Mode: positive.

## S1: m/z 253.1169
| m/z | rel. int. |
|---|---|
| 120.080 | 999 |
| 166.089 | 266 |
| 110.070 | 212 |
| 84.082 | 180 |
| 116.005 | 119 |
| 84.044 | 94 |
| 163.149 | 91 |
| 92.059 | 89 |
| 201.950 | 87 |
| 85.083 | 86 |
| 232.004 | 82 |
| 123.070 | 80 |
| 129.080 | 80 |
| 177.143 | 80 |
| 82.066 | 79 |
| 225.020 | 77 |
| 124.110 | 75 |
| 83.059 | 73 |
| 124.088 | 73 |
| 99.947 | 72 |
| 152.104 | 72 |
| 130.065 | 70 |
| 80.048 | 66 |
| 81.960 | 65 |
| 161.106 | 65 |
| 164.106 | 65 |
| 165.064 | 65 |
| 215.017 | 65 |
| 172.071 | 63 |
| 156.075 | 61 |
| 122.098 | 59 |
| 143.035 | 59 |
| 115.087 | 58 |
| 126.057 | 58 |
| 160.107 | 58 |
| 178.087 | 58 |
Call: The ion is C12H17N2O4+. A better scan would help confirm this. Retention time: 1.6 min.

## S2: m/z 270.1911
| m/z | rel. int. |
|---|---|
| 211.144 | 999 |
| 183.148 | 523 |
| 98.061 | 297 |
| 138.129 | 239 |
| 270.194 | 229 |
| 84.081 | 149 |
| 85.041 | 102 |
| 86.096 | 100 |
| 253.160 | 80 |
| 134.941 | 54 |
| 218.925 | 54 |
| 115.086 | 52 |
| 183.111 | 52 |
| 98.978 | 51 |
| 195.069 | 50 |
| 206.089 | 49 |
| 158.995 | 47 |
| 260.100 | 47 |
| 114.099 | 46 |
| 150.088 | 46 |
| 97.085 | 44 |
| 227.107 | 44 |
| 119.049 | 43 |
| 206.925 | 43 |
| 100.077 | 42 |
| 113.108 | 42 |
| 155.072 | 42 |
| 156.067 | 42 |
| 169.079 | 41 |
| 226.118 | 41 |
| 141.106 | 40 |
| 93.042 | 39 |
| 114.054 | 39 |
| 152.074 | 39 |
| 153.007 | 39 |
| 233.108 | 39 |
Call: Best ion formula, uncertain: C12H24N5O2+. A better scan would help confirm this. Retention time: 1.6 min.
Peak formulas, by exact mass: 270.194: C12H24N5O2+ (precursor); 211.144: C11H19N2O2+; 183.148: C10H19N2O+; 119.049: C8H7O+; 115.086: C5H11N2O+; 113.108: C6H13N2+; 86.096: C5H12N+; 84.081: C5H10N+
Possible structures for C12H23N5O2 [M+H]+ (probability): cyclo(L-Leu-Arg), CC(C)CC1NC(=O)C(CCCNC(=N)N)NC1=O: 25%; CCC(C)C1NC(=O)C(CCCNC(=N)N)NC1=O (in silico): 3%; other: 72%

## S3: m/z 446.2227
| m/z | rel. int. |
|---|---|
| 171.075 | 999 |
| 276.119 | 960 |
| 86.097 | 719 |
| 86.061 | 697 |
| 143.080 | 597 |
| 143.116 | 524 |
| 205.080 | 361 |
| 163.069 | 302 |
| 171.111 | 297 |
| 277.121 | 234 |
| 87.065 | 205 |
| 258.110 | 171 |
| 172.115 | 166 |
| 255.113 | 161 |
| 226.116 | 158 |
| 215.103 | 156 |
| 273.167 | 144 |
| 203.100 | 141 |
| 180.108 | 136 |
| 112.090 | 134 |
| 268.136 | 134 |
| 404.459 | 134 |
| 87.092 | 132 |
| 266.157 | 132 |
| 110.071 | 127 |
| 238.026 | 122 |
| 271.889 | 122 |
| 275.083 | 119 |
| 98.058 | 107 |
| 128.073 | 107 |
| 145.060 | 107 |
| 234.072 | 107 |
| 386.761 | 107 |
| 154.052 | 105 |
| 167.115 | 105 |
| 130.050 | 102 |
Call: C18H32N5O8+; most likely C18H31N5O8 as [M+H]+. No structure assigned. A better scan would help confirm this. Retention time: 1.6 min.
Peak formulas, by exact mass: 276.119: C10H18N3O6+; 258.110: C12H18O6+•; 255.113: C15H15N2O2+; 234.072: C7H12N3O6+; 215.103: C9H15N2O4+; 171.075: C5H9N5O2+•; 167.115: C7H13N5+•; 154.052: C10H6N2+•; 145.060: C5H9N2O3+; 130.050: C5H8NO3+; 110.071: C5H8N3+; 87.092: C4H11N2+; 86.097: C5H12N+; 86.061: C4H8NO+

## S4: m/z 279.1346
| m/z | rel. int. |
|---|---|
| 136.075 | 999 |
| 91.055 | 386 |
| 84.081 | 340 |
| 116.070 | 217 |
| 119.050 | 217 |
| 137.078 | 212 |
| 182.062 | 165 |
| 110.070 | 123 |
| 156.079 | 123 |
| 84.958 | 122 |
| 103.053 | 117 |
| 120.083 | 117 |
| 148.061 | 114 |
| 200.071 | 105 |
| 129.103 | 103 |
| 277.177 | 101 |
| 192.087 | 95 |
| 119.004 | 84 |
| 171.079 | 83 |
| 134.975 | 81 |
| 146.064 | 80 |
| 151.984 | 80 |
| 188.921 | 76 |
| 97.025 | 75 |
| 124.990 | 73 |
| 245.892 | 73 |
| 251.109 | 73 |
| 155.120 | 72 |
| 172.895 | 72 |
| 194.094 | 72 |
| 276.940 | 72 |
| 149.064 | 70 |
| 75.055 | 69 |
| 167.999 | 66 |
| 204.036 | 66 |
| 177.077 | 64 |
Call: C14H19N2O4+; most likely C14H18N2O4 as [M+H]+. No structure assigned. Likely class: Carboxylic acids and derivatives. A better scan would help confirm this. Retention time: 1.6 min.
Peak formulas, by exact mass: 200.071: C12H10NO2+; 148.061: C5H10NO4+; 136.075: C8H10NO+; 129.103: C6H13N2O+; 116.070: C5H10NO2+; 91.055: C7H7+; 84.081: C5H10N+; 75.055: C2H7N2O+

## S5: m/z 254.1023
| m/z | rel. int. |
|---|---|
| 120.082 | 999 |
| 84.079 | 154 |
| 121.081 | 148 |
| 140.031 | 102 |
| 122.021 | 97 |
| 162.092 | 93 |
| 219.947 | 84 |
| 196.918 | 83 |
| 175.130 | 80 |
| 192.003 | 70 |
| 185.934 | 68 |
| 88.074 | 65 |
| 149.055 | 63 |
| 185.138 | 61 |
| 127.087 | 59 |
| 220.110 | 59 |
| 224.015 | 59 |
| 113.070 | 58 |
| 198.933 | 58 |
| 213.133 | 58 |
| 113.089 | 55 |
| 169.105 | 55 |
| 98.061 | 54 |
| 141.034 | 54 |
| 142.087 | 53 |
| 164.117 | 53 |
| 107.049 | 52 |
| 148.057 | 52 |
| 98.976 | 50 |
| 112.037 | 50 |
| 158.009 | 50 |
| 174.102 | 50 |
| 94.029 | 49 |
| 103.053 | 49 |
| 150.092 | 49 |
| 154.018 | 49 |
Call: Best ion formula, uncertain: C12H16NO5+. A better scan would help confirm this. Retention time: 1.7 min.

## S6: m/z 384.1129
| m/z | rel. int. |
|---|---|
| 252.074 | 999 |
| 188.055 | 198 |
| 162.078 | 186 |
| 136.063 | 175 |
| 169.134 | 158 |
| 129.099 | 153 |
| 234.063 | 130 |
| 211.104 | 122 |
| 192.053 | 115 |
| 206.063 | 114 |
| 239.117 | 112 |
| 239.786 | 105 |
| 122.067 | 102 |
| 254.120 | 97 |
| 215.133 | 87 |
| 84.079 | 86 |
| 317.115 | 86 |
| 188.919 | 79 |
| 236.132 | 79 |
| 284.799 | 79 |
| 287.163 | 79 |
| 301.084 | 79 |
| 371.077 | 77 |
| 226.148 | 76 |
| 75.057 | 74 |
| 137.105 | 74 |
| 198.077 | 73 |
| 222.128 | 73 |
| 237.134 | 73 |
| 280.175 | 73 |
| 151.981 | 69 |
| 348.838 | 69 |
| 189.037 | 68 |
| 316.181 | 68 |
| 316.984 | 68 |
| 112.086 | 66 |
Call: [M+H]+ of C14H17N5O8; best candidate, uncertain: S-N6-succinyladenosine, O=C(O)CC(Nc1ncnc2c1ncn2C1OC(CO)C(O)C1O)C(=O)O. A better scan would help confirm this. Retention time: 1.7 min.
Peak formulas, by exact mass: 252.074: C11H12N2O5+•; 237.134: C11H17N4O2+; 234.063: C9H8N5O3+; 192.053: C9H8N2O3+•; 188.055: C7H10NO5+; 162.078: C7H8N5+; 136.063: C7H8N2O+•; 112.086: C5H10N3+
Possible structures for C14H17N5O8 [M+H]+ (probability): S-N6-succinyladenosine, O=C(O)CC(Nc1ncnc2c1ncn2C1OC(CO)C(O)C1O)C(=O)O: 57%; other: 43%

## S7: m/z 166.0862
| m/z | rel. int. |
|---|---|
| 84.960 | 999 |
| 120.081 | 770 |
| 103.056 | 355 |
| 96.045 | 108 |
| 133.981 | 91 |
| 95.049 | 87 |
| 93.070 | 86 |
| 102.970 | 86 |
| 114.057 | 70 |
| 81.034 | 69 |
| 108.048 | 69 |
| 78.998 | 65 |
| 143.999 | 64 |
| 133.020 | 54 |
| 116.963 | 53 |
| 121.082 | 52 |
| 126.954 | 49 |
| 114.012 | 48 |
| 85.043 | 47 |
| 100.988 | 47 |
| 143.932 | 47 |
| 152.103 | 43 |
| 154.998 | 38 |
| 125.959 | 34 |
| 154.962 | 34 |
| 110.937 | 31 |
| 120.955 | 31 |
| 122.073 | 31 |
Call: The ion is C9H12NO2+. A better scan would help confirm this. Retention time: 1.7 min.

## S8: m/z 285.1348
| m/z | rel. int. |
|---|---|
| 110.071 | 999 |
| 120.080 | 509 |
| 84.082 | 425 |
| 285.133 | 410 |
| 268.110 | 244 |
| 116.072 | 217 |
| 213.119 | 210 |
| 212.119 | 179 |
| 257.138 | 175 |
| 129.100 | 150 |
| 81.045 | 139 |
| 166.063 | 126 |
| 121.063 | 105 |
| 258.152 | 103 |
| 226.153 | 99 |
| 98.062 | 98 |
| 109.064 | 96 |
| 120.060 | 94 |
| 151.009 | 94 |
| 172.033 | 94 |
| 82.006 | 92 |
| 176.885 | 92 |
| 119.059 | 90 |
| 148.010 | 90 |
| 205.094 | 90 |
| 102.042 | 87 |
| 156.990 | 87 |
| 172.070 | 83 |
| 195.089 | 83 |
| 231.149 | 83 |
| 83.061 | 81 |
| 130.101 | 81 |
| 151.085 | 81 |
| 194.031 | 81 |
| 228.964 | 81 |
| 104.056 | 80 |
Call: Best ion formula, uncertain: C15H17N4O2+. Retention time: 1.8 min.
Peak formulas, by exact mass: 285.133: C15H17N4O2+ (precursor); 212.119: C13H14N3+; 195.089: C8H11N4O2+; 121.063: C6H7N3+•; 120.080: C8H10N+; 110.071: C5H8N3+; 109.064: C7H9O+; 83.061: C4H7N2+; 81.045: C4H5N2+
Possible structures for C15H16N4O2 [M+H]+ (probability): CYCLO(-HIS-PHE), O=C1NC(Cc2cnc[nH]2)C(=O)NC1Cc1ccccc1: 35%; other: 65%

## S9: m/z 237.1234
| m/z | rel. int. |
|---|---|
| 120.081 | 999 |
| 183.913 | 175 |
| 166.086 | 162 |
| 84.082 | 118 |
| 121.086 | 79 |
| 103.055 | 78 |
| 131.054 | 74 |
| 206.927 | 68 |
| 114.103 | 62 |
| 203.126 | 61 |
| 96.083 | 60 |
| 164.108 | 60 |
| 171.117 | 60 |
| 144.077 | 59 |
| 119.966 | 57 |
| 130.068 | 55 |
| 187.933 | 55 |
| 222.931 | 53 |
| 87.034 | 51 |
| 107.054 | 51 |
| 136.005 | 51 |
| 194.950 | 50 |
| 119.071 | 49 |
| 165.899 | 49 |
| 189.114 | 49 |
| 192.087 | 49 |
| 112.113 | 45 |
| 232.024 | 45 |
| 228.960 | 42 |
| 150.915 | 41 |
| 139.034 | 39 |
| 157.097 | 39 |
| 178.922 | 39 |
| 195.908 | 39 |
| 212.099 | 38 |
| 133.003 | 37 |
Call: C12H17N2O3+; most likely C12H16N2O3 as [M+H]+. No structure assigned. Likely class: Carboxylic acids and derivatives. Retention time: 1.8 min.
Peak formulas, by exact mass: 166.086: C9H12NO2+; 164.108: C10H14NO+; 120.081: C8H10N+; 119.071: C5H11O3+; 112.113: C7H14N+; 103.055: C8H7+; 84.082: C5H10N+
Possible structures for C12H16N2O3 [M+H]+ (probability): beta-Ala-Phe, NCCC(=O)NC(Cc1ccccc1)C(=O)O: 21%; Ala-phe, CC(N)C(=O)NC(Cc1ccccc1)C(=O)O: 15%; other: 64%

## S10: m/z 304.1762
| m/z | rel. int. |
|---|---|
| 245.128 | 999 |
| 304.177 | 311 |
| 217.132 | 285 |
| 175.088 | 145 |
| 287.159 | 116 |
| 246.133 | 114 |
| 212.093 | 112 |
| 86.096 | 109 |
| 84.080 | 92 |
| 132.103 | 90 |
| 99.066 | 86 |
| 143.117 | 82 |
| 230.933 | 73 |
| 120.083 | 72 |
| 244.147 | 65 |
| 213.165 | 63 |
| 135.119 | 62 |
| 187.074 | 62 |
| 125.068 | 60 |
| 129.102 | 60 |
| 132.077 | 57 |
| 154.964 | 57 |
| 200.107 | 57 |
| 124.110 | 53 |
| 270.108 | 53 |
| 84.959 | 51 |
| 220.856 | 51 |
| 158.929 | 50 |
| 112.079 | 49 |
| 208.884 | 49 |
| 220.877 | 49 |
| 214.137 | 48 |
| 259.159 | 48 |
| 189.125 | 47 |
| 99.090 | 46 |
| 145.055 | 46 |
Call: Tentatively N=C(N)NCCCC1NC(=O)C(Cc2ccccc2)NC1=O or a related isomer (C15H21N5O2, [M+H]+). Likely class: Carboxylic acids and derivatives. A better scan would help confirm this. Retention time: 1.8 min.
Peak formulas, by exact mass: 304.177: C15H22N5O2+ (precursor); 245.128: C14H17N2O2+; 217.132: C11H15N5+•; 200.107: C13H14NO+; 143.117: C7H15N2O+; 132.077: C4H10N3O2+; 129.102: C6H13N2O+; 86.096: C5H12N+
Possible structures for C15H21N5O2 [M+H]+ (probability): N=C(N)NCCCC1NC(=O)C(Cc2ccccc2)NC1=O: 64%; other: 36%

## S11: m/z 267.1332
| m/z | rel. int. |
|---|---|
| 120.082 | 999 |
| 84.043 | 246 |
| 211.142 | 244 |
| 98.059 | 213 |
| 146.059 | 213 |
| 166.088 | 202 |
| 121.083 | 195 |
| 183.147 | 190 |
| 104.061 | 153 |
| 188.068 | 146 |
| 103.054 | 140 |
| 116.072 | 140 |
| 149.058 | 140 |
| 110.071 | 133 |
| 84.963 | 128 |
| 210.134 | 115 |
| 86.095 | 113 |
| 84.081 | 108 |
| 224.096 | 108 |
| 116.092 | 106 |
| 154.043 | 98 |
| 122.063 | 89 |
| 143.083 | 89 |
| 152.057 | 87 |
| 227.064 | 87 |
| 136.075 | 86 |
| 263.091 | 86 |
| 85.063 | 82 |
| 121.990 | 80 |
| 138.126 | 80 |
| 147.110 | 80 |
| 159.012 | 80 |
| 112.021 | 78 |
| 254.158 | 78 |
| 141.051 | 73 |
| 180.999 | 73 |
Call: Best ion formula, uncertain: C13H19N2O4+. A better scan would help confirm this. Retention time: 1.9 min.

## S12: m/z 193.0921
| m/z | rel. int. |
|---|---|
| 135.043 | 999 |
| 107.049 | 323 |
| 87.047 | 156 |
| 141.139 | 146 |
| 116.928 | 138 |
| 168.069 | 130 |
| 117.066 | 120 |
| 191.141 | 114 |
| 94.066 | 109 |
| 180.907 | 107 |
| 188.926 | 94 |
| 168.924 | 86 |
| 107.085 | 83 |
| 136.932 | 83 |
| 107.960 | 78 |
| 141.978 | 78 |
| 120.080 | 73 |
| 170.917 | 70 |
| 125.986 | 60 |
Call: Fragments with one fitting formula: 120.080 C8H10N+, 117.066 C4H9N2O2+. Retention time: 1.9 min.

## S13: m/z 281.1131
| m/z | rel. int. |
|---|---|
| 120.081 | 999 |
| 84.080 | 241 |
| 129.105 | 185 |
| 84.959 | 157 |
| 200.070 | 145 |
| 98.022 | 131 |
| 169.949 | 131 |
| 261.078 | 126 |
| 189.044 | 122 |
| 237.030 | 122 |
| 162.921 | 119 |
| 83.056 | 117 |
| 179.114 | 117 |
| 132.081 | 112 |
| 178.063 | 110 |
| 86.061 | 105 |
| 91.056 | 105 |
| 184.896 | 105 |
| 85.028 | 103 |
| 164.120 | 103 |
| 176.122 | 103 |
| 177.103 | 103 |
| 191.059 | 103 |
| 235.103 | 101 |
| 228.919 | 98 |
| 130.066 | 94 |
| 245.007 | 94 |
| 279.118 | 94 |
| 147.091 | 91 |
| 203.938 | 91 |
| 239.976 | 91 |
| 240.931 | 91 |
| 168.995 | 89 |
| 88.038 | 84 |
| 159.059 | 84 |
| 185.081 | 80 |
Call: C13H17N2O5+; most likely C13H16N2O5 as [M+H]+. No structure assigned. Retention time: 2.0 min.
Peak formulas, by exact mass: 200.070: C12H10NO2+; 191.059: C13H7N2+; 185.081: C9H13O4+; 178.063: C10H10O3+•; 164.120: C11H16O+•; 147.091: C9H11N2+; 132.081: C9H10N+; 120.081: C8H10N+; 86.061: C4H8NO+; 85.028: C4H5O2+; 84.080: C5H10N+
Possible structures for C13H16N2O5 [M+H]+ (probability): Asp-Phe, NC(CC(=O)O)C(=O)NC(Cc1ccccc1)C(=O)O: 30%; H-phe-asp-oh, NC(Cc1ccccc1)C(=O)NC(CC(=O)O)C(=O)O: 30%; other: 40%

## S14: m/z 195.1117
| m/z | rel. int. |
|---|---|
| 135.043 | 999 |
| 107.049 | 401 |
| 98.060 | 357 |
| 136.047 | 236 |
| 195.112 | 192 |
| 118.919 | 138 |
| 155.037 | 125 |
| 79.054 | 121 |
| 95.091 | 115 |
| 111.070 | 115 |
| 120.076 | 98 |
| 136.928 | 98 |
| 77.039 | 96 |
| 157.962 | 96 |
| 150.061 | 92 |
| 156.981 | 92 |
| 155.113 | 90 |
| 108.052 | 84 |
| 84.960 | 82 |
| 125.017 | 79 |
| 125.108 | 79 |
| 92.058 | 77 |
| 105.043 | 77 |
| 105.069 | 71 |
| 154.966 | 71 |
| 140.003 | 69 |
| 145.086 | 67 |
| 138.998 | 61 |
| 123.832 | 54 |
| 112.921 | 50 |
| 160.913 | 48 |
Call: The ion is C10H15N2O2+. A better scan would help confirm this. Retention time: 2.1 min.
Peak formulas, by exact mass: 195.112: C10H15N2O2+ (precursor); 135.043: C8H7O2+; 125.108: C7H13N2+; 107.049: C7H7O+; 105.069: C8H9+; 98.060: C5H8NO+; 79.054: C6H7+; 77.039: C6H5+
Possible structures for C10H14N2O2 [M+H]+ (probability): O=C1C2CCCN2C(=O)C2CCCN12: 38%; C=CCC1NC(=O)C2CCCN2C1=O: 4%; 3,6-bis(prop-2-enyl)piperazine-2,5-dione, C=CCC1NC(=O)C(CC=C)NC1=O: 3%; other: 55%

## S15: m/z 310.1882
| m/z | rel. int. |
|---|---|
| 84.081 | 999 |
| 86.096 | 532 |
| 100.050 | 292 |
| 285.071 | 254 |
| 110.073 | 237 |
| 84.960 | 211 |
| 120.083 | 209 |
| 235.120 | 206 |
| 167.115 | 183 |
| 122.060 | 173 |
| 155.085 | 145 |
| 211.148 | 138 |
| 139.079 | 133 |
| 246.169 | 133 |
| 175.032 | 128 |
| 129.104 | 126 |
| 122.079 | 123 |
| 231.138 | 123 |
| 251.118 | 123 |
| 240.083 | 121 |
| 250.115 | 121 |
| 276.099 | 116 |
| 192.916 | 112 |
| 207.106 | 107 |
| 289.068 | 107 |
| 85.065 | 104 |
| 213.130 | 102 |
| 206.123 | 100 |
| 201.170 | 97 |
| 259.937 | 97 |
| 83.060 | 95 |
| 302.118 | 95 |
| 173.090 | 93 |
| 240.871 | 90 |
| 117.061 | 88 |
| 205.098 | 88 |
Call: Fragments with one fitting formula: 155.085 C12H11+, 100.050 C3H6N3O+, 86.096 C5H12N+, 85.065 C5H9O+, 84.081 C5H10N+, 83.060 C4H7N2+. Commonly read as 86.096 (leucine or isoleucine immonium), 84.081 (lysine or pipecolate immonium), though other structures fit. Retention time: 2.1 min.

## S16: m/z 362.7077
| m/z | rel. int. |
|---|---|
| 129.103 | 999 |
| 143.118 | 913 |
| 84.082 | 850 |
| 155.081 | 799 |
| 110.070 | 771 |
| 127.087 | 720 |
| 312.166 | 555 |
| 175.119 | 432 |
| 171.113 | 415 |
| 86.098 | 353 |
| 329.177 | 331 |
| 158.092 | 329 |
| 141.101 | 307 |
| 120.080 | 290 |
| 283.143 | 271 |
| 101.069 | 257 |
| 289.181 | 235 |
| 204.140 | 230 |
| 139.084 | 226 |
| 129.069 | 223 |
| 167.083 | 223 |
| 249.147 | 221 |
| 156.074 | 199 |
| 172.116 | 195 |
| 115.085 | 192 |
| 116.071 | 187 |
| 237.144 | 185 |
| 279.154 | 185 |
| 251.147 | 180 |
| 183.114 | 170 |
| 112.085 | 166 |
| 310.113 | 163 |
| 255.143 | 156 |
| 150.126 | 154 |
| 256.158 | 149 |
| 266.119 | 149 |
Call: Fragments with one fitting formula: 158.092 C6H12N3O2+, 143.118 C7H15N2O+, 129.103 C6H13N2O+, 129.069 C10H9+, 127.087 C6H11N2O+, 120.080 C8H10N+, 116.071 C5H10NO2+, 84.082 C5H10N+. Commonly read as 120.080 (phenylalanine immonium), 84.082 (lysine or pipecolate immonium), though other structures fit. Retention time: 2.2 min.

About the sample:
Acquired on: maXis
Study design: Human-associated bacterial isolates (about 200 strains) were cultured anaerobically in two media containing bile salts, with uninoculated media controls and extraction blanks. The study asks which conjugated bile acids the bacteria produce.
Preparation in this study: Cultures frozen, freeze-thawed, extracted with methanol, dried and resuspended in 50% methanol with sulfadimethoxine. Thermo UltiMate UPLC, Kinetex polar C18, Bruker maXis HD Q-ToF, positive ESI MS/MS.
Sample: method: polar C18 reverse phase, positive ESI, maXis Q-ToF; extract: methanol; medium: fecal culture medium with bile salts; strain: Propionibacterium acnes HL063PA2; time: 72 h anaerobic incubation; run type: medium control
Study: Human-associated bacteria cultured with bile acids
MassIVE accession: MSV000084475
